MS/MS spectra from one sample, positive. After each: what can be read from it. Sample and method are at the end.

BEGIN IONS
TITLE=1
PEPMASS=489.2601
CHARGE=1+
55.0549 12 C4H7+
56.9654 93
57.0341 14 C3H5O+
61.0290 25 C2H5O2+
67.0548 47 C5H7+
69.0340 13 C4H5O+
73.0290 14 C3H5O2+
79.0547 29 C6H7+
81.0704 39 C6H9+
85.0288 20 C4H5O2+
91.0394 14 C3H7O3+
91.0547 23 C7H7+
93.0702 25 C7H9+
95.0859 22 C7H11+
97.0288 18 C5H5O2+
98.9757 20
98.9845 32 H4O4P+
105.0701 13 C8H9+
107.0858 14 C8H11+
109.1014 11 C8H13+
110.9755 22
119.0856 11 C9H11+
128.9860 24
146.9962 14
155.0101 17 C3H8O5P+
317.1783 100
318.1817 61
335.2575 18
END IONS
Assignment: Ion formula C24H42O8P+; adduct and structure open. This ion alone may not settle the call. Confidence 0.94. RT = 14.6 min

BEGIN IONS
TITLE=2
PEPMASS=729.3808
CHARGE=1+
61.0291 3 C2H5O2+
67.0548 5 C5H7+
73.0291 2 C3H5O2+
79.0548 4 C6H7+
81.0704 3 C6H9+
85.0289 2 C4H5O2+
86.0969 4
91.0547 6 C7H7+
93.0703 4 C7H9+
95.0494 2 C6H7O+
95.0860 2 C7H11+
97.0288 3 C5H5O2+
105.0702 4 C8H9+
107.0494 2
107.0859 2 C8H11+
119.0857 2 C9H11+
124.9999 1
131.0856 2
147.1166 2 C11H15+
184.0733 8 C9H12O4+•
247.1303 3 C13H20NaO3+
247.1691 2
321.2057 2
437.1784 7 C20H30NaO9+
465.2088 21
505.2402 46 C25H38NaO9+
533.2725 2
729.3815 100 precursor
END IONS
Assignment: Tentative composition C38H58NaO12+. Confidence 0.59. RT = 14.5 min

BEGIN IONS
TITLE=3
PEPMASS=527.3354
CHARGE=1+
55.0549 10 C4H7+
67.0548 42 C5H7+
69.0705 10 C5H9+
79.0547 46 C6H7+
81.0341 10 C5H5O+
81.0704 35 C6H9+
91.0546 100 C7H7+
93.0703 23 C7H9+
95.0495 22 C6H7O+
95.0860 15 C7H11+
105.0702 46 C8H9+
107.0494 12 C7H7O+
107.0858 13 C8H11+
109.0652 9 C7H9O+
117.0701 14 C9H9+
119.0856 16 C9H11+
121.0650 8 C8H9O+
131.0855 18 C10H11+
133.1013 44 C10H13+
135.0806 9 C9H11O+
147.1168 9 C11H15+
149.0962 9 C10H13O+
151.1119 9 C10H15O+
159.1168 10 C12H15+
161.0960 12 C11H13O+
179.1066 9 C11H15O2+
257.1897 9 C18H25O+
275.2003 58 C18H27O2+
END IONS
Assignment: Tentative composition C32H47O6+. Confidence 0.59. RT = 14.6 min

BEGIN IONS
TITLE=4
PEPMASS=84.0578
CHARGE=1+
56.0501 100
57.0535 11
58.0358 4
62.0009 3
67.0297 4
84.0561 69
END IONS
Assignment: Ion C3H6N3+, likely [M+H]+ of C3H5N3; structure open. RT = 14.6 min

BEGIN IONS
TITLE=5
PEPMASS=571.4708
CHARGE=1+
55.0549 100 C4H7+
57.0705 27 C4H9+
65.0391 8 C5H5+
67.0548 91 C5H7+
69.0705 94 C5H9+
71.0861 16 C5H11+
79.0548 88 C6H7+
81.0704 64 C6H9+
83.0860 65 C6H11+
85.1016 7 C6H13+
91.0547 67 C7H7+
93.0703 78 C7H9+
95.0495 24 C6H7O+
95.0859 44 C7H11+
97.1015 50 C7H13+
105.0701 27 C8H9+
107.0858 34 C8H11+
109.1014 11 C8H13+
111.1171 17 C8H15+
117.0700 11 C9H9+
119.0857 18 C9H11+
121.1013 33 C9H13+
131.0855 13 C10H11+
133.1012 12 C10H13+
135.1168 21 C10H15+
145.1010 8 C11H13+
149.1324 8 C11H17+
571.4714 9 precursor
END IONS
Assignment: Tentative composition C37H63O4+. Confidence 0.73. RT = 14.5 min

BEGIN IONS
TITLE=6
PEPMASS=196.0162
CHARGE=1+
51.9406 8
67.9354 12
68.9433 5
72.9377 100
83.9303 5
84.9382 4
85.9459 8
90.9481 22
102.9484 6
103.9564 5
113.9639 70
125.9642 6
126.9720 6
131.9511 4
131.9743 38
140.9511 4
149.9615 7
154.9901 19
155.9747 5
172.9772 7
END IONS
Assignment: Reads as inorganic or metal-containing ion. Confidence 0.80. RT = 14.6 min

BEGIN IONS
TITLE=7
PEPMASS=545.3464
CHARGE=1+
55.0549 28 C4H7+
67.0548 82 C5H7+
69.0704 18 C5H9+
79.0547 92 C6H7+
81.0704 55 C6H9+
91.0546 100 C7H7+
93.0703 76 C7H9+
95.0495 43 C6H7O+
95.0859 27 C7H11+
105.0702 65 C8H9+
107.0857 29 C8H11+
117.0700 26 C9H9+
119.0856 33 C9H11+
121.1014 18 C9H13+
129.0699 22 C10H9+
131.0856 27 C10H11+
133.1011 22 C10H13+
143.0854 18 C11H11+
145.1010 30 C11H13+
147.1167 27 C11H15+
149.0958 16 C10H13O+
163.1114 22 C11H15O+
171.1167 23 C13H15+
219.1740 18 C15H23O+
247.1689 40 C16H23O2+
265.1794 35
321.2054 25
339.2162 24 C19H31O5+
END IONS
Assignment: Ion C32H49O7+, likely [M+H]+ of C32H48O7; structure open. Confidence 0.75. RT = 14.5 min

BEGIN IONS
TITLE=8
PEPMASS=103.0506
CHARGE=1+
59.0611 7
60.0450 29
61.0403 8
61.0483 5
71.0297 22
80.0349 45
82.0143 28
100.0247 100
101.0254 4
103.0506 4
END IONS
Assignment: Neutral losses: HNCO to 60.0450. By mass alone: 60.0450 C2H6NO+, 59.0611 C2H7N2+. RT = 14.6 min

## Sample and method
Species: Arabidopsis thaliana
Mass spectrometer: Q Exactive
Preparation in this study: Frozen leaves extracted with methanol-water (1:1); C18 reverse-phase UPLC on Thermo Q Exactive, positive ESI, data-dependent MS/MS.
This injection: setting: ambient light; method: C18 reverse phase, positive ESI, Q Exactive; time: 3 h after wounding; treatment: wounding; extract: methanol-water (1:1); material: leaves; genotype: wild type (Col)
Project: Athaliana WT mutant 0-6h positive mode
Accession: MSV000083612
